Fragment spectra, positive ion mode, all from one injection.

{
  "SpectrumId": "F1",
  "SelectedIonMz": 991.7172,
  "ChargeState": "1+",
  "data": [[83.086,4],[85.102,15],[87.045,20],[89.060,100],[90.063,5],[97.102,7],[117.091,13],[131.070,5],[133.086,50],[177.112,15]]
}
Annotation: Ion formula probably C50H103O18+. Another ion of the same compound would help confirm this. It comes off at 356 s.
Annotated peaks: 83.086 C6H11+ | 85.102 C6H13+ | 87.045 C4H7O2+ | 89.060 C4H9O2+ | 97.102 C7H13+ | 117.091 C6H13O2+ | 131.070 C6H11O3+

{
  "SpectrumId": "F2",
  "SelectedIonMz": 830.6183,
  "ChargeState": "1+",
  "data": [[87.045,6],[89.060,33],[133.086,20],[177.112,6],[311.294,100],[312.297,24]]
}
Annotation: [M+NH4]+ of C42H84O14; probably CCCCCCCCCCCCCCCCCC(=O)OCCOCCOCCOCCOCCOCCOCCOCCOCCOCCOCCOCCO or a near isomer. Likely class: Fatty Acyls. It comes off at 362 s.
Candidates for C42H84O14 [M+NH4]+, with the chance of each: CCCCCCCCCCCCCCCCCC(=O)OCCOCCOCCOCCOCCOCCOCCOCCOCCOCCOCCOCCO (0.73) | other (0.27)
Annotated peaks: 87.045 C4H7O2+ | 89.060 C4H9O2+ | 311.294 C20H39O2+

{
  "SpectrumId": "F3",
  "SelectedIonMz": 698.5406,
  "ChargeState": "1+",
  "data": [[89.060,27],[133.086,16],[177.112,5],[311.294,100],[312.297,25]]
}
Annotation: [M+NH4]+ of C36H72O11; probably CCCCCCCCCCCCCCCCCC(=O)OCCOCCOCCOCCOCCOCCOCCOCCOCCO or a near isomer. Likely class: Fatty Acyls. It comes off at 362 s.
Candidates for C36H72O11 [M+NH4]+, with the chance of each: CCCCCCCCCCCCCCCCCC(=O)OCCOCCOCCOCCOCCOCCOCCOCCOCCO (0.74) | other (0.26)
Annotated peaks: 89.060 C4H9O2+ | 311.294 C20H39O2+

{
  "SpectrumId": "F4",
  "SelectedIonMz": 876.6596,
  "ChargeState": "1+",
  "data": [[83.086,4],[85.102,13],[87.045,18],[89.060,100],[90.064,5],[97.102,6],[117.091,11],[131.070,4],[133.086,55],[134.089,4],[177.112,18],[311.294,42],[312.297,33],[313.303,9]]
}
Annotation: Tentatively CCCCCCCCCCCCCCCCOCCOCCOCCOCCOCCOCCOCCOCCOCCOCCOCCOCCOCCOCCO or a related isomer (C44H90O15, [M+NH4]+). It comes off at 361 s.
Candidates for C44H90O15 [M+NH4]+, with the chance of each: CCCCCCCCCCCCCCCCOCCOCCOCCOCCOCCOCCOCCOCCOCCOCCOCCOCCOCCOCCO (0.43) | other (0.57)
Annotated peaks: 83.086 C6H11+ | 85.102 C6H13+ | 87.045 C4H7O2+ | 89.060 C4H9O2+ | 97.102 C7H13+ | 117.091 C6H13O2+ | 131.070 C6H11O3+ | 311.294 C20H39O2+

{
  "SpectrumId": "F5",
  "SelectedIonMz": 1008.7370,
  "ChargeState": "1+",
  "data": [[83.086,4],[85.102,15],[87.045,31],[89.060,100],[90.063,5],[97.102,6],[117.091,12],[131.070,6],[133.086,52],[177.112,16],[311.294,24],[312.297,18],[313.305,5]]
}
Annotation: Tentatively CCCCCCCCCCCCCCCCOCCOCCOCCOCCOCCOCCOCCOCCOCCOCCOCCOCCOCCOCCOCCOCCOCCO or a related isomer (C50H102O18, [M+NH4]+). It comes off at 360 s.
Candidates for C50H102O18 [M+NH4]+, with the chance of each: CCCCCCCCCCCCCCCCOCCOCCOCCOCCOCCOCCOCCOCCOCCOCCOCCOCCOCCOCCOCCOCCOCCO (0.55) | other (0.45)
Annotated peaks: 83.086 C6H11+ | 85.102 C6H13+ | 87.045 C4H7O2+ | 89.060 C4H9O2+ | 97.102 C7H13+ | 117.091 C6H13O2+ | 131.070 C6H11O3+ | 311.294 C20H39O2+

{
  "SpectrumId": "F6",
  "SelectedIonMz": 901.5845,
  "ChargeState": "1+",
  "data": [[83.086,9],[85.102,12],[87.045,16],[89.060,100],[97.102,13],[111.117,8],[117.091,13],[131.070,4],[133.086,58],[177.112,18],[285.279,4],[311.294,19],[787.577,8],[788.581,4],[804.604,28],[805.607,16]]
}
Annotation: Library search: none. Formula: undetermined. By mass alone: 117.091 C6H13O2+, 111.117 C8H15+, 97.102 C7H13+, 89.060 C4H9O2+, 87.045 C4H7O2+, 85.102 C6H13+, 83.086 C6H11+. Possible markers: 89.060 (polyethylene glycol unit). It comes off at 363 s.

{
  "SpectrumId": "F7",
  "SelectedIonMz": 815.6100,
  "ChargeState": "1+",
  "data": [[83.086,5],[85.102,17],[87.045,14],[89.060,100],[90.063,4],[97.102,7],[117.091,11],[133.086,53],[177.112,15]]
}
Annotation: Ion formula probably C42H87O14+. Another ion of the same compound would help confirm this. It comes off at 358 s.
Annotated peaks: 83.086 C6H11+ | 85.102 C6H13+ | 87.045 C4H7O2+ | 89.060 C4H9O2+ | 97.102 C7H13+ | 117.091 C6H13O2+

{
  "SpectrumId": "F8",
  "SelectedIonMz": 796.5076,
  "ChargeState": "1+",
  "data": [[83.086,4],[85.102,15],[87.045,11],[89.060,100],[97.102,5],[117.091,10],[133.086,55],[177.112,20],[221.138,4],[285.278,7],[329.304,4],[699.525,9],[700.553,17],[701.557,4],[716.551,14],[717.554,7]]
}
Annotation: Tentatively CCCCCCCCCCCCCCOCCOCCOCCOCCOCCOCCOCCOCCOCCOCCOCCOS(=O)(=O)O or a related isomer (C36H74O15S, [M+NH4]+). It comes off at 364 s.
Candidates for C36H74O15S [M+NH4]+, with the chance of each: CCCCCCCCCCCCCCOCCOCCOCCOCCOCCOCCOCCOCCOCCOCCOCCOS(=O)(=O)O (0.56) | other (0.44)
Annotated peaks: 83.086 C6H11+ | 85.102 C6H13+ | 87.045 C4H7O2+ | 89.060 C4H9O2+ | 97.102 C7H13+ | 117.091 C6H13O2+ | 221.138 C10H21O5+ | 285.278 C18H37O2+ | 329.304 C20H41O3+ | 699.525 C36H75O12+ (H3NO3S lost)

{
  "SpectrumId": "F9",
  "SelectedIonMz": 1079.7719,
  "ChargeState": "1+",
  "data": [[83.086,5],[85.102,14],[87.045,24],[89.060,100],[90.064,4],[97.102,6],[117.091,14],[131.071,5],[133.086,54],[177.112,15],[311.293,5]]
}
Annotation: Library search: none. Formula: undetermined. By mass alone: 131.071 C6H11O3+, 117.091 C6H13O2+, 97.102 C7H13+, 89.060 C4H9O2+, 87.045 C4H7O2+, 85.102 C6H13+. Possible markers: 89.060 (polyethylene glycol unit). It comes off at 357 s.

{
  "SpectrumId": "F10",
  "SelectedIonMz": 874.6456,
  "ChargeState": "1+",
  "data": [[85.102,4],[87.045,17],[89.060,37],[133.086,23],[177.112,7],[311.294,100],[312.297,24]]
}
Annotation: C44H92NO15+; most likely C44H88O15 as [M+NH4]+. No structure assigned. It comes off at 362 s.
Candidates for C44H88O15 [M+NH4]+, with the chance of each: CCCCCCCCCCCCCCCCCC(=O)OCCOCCOCCOCCOCCOCCOCCOCCOCCOCCOCCOCCOCCO (in silico) (0.22) | other (0.78)
Annotated peaks: 85.102 C6H13+ | 87.045 C4H7O2+ | 89.060 C4H9O2+ | 311.294 C20H39O2+

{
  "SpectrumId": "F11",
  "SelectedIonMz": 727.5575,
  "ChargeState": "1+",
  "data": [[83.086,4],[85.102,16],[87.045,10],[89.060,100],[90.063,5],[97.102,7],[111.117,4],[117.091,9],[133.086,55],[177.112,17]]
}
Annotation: Ion formula probably C38H79O12+. Another ion of the same compound would help confirm this. It comes off at 359 s.
Annotated peaks: 83.086 C6H11+ | 85.102 C6H13+ | 87.045 C4H7O2+ | 89.060 C4H9O2+ | 97.102 C7H13+ | 111.117 C8H15+ | 117.091 C6H13O2+

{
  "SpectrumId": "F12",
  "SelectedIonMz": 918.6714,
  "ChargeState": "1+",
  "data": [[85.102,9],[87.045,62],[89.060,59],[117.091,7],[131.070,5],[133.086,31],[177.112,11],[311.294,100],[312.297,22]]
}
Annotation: Tentatively CCCCCCCCCCCCCCCCCC(=O)OCCOCCOCCOCCOCCOCCOCCOCCOCCOCCOCCOCCOCCOCCO or a related isomer (C46H92O16, [M+NH4]+). Likely class: Fatty Acyls. It comes off at 362 s.
Candidates for C46H92O16 [M+NH4]+, with the chance of each: CCCCCCCCCCCCCCCCCC(=O)OCCOCCOCCOCCOCCOCCOCCOCCOCCOCCOCCOCCOCCOCCO (0.69) | other (0.31)
Annotated peaks: 85.102 C6H13+ | 87.045 C4H7O2+ | 89.060 C4H9O2+ | 117.091 C6H13O2+ | 131.070 C6H11O3+ | 311.294 C20H39O2+

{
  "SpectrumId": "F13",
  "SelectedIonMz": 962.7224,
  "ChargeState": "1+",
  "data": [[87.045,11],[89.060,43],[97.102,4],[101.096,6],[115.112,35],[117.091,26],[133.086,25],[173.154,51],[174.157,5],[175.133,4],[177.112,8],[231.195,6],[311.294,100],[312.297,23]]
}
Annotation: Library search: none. Formula: undetermined. By mass alone: 117.091 C6H13O2+, 115.112 C7H15O+, 101.096 C6H13O+, 89.060 C4H9O2+, 87.045 C4H7O2+. Possible markers: 89.060 (polyethylene glycol unit). It comes off at 360 s.

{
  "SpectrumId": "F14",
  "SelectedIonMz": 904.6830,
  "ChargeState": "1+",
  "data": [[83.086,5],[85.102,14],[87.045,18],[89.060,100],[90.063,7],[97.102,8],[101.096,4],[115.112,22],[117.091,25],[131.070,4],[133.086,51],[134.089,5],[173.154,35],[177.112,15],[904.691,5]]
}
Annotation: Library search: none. Formula: undetermined. By mass alone: 117.091 C6H13O2+, 115.112 C7H15O+, 97.102 C7H13+, 89.060 C4H9O2+, 87.045 C4H7O2+, 85.102 C6H13+. Possible markers: 89.060 (polyethylene glycol unit). It comes off at 355 s.

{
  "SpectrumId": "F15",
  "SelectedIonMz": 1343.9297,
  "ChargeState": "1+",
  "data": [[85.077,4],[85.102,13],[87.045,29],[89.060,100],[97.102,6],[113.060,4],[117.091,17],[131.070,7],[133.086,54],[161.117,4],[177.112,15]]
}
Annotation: Ion formula probably C66H135O26+. Another ion of the same compound would help confirm this. It comes off at 353 s.
Annotated peaks: 85.102 C6H13+ | 87.045 C4H7O2+ | 89.060 C4H9O2+ | 97.102 C7H13+ | 113.060 C6H9O2+ | 117.091 C6H13O2+ | 131.070 C6H11O3+ | 161.117 C8H17O3+

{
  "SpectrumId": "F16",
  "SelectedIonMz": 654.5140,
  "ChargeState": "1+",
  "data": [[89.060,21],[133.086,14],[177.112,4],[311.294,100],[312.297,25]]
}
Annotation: [M+NH4]+ of C34H68O10; probably CCCCCCCCCCCCCCCCCC(=O)OCCOCCOCCOCCOCCOCCOCCOCCO or a near isomer. It comes off at 363 s.
Candidates for C34H68O10 [M+NH4]+, with the chance of each: CCCCCCCCCCCCCCCCCC(=O)OCCOCCOCCOCCOCCOCCOCCOCCO (0.74) | other (0.26)
Annotated peaks: 311.294 C20H39O2+

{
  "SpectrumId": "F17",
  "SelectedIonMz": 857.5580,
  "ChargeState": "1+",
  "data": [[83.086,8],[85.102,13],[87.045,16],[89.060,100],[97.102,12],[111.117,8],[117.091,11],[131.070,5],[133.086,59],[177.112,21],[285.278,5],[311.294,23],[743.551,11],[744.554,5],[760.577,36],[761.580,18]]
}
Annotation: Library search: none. Formula: undetermined. By mass alone: 117.091 C6H13O2+, 111.117 C8H15+, 97.102 C7H13+, 89.060 C4H9O2+, 87.045 C4H7O2+, 85.102 C6H13+, 83.086 C6H11+. Possible markers: 89.060 (polyethylene glycol unit). It comes off at 364 s.

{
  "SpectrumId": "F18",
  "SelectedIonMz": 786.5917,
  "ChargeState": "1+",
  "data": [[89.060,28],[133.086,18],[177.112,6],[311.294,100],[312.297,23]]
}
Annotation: Tentatively CCCCCCCCCCCCCCCCCC(=O)OCCOCCOCCOCCOCCOCCOCCOCCOCCOCCOCCO or a related isomer (C40H80O13, [M+NH4]+). Likely class: Fatty Acyls. It comes off at 362 s.
Candidates for C40H80O13 [M+NH4]+, with the chance of each: CCCCCCCCCCCCCCCCCC(=O)OCCOCCOCCOCCOCCOCCOCCOCCOCCOCCOCCO (0.68) | other (0.32)
Annotated peaks: 89.060 C4H9O2+ | 311.294 C20H39O2+

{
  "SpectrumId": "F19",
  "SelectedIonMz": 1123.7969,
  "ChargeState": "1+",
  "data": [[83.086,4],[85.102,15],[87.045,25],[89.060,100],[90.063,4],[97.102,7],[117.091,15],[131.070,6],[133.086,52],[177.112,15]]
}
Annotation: Ion formula probably C56H115O21+. Another ion of the same compound would help confirm this. It comes off at 354 s.
Annotated peaks: 83.086 C6H11+ | 85.102 C6H13+ | 87.045 C4H7O2+ | 89.060 C4H9O2+ | 97.102 C7H13+ | 117.091 C6H13O2+ | 131.070 C6H11O3+

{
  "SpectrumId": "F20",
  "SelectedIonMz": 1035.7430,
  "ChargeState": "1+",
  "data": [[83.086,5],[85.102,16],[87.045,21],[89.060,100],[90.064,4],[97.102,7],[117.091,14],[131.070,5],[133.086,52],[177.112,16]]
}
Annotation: Ion formula probably C52H107O19+. Another ion of the same compound would help confirm this. It comes off at 356 s.
Annotated peaks: 83.086 C6H11+ | 85.102 C6H13+ | 87.045 C4H7O2+ | 89.060 C4H9O2+ | 97.102 C7H13+ | 117.091 C6H13O2+ | 131.070 C6H11O3+

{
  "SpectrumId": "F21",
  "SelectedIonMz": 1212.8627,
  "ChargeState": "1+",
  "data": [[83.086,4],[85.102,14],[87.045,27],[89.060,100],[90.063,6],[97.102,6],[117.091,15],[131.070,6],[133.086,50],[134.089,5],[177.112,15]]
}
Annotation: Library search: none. Formula: undetermined. By mass alone: 131.070 C6H11O3+, 117.091 C6H13O2+, 97.102 C7H13+, 89.060 C4H9O2+, 87.045 C4H7O2+, 85.102 C6H13+. Possible markers: 89.060 (polyethylene glycol unit). It comes off at 353 s.

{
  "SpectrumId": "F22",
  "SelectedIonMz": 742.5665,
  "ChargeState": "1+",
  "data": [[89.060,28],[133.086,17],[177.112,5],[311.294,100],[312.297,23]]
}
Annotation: Tentatively CCCCCCCCCCCCCCCCCC(=O)OCCOCCOCCOCCOCCOCCOCCOCCOCCOCCO or a related isomer (C38H76O12, [M+NH4]+). Likely class: Fatty Acyls. It comes off at 362 s.
Candidates for C38H76O12 [M+NH4]+, with the chance of each: CCCCCCCCCCCCCCCCCC(=O)OCCOCCOCCOCCOCCOCCOCCOCCOCCOCCO (0.69) | other (0.31)
Annotated peaks: 89.060 C4H9O2+ | 311.294 C20H39O2+

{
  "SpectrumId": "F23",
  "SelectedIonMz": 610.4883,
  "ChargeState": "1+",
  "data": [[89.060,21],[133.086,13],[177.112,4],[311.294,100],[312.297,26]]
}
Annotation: Tentatively CCCCCCCCCCCCCCCCCC(=O)OCCOCCOCCOCCOCCOCCOCCO or a related isomer (C32H64O9, [M+NH4]+). Likely class: Fatty Acyls. It comes off at 364 s.
Candidates for C32H64O9 [M+NH4]+, with the chance of each: CCCCCCCCCCCCCCCCCC(=O)OCCOCCOCCOCCOCCOCCOCCO (0.57) | other (0.43)
Annotated peaks: 311.294 C20H39O2+

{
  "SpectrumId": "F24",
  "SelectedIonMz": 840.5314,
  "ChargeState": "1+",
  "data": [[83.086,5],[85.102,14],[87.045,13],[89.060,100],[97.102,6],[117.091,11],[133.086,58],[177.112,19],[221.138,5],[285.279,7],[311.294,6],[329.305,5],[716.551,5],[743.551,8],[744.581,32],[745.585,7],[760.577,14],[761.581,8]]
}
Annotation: Tentatively CCCCCCCCCCCCCCOCCOCCOCCOCCOCCOCCOCCOCCOCCOCCOCCOCCOS(=O)(=O)O or a related isomer (C38H78O16S, [M+NH4]+). It comes off at 365 s.
Candidates for C38H78O16S [M+NH4]+, with the chance of each: CCCCCCCCCCCCCCOCCOCCOCCOCCOCCOCCOCCOCCOCCOCCOCCOCCOS(=O)(=O)O (0.63) | other (0.37)
Annotated peaks: 83.086 C6H11+ | 85.102 C6H13+ | 87.045 C4H7O2+ | 89.060 C4H9O2+ | 97.102 C7H13+ | 117.091 C6H13O2+ | 221.138 C10H21O5+ | 285.279 C18H37O2+ | 311.294 C20H39O2+ | 329.305 C20H41O3+ | 743.551 C38H79O13+ (H3NO3S lost)

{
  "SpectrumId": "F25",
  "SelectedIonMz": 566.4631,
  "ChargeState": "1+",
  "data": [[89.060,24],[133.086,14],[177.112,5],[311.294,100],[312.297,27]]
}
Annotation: [M+NH4]+ of C30H60O8; probably CCCCCCCCCCCCCCCCCC(=O)OCCOCCOCCOCCOCCOCCO or a near isomer. Likely class: Fatty Acyls. It comes off at 365 s.
Candidates for C30H60O8 [M+NH4]+, with the chance of each: CCCCCCCCCCCCCCCCCC(=O)OCCOCCOCCOCCOCCOCCO (0.71) | other (0.29)
Annotated peaks: 311.294 C20H39O2+

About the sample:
Study organism: Homo sapiens
Acquired on: Q Exactive
Preparation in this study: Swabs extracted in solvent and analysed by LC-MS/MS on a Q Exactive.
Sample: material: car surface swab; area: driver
Project: MS Group 3 through 3
Accession: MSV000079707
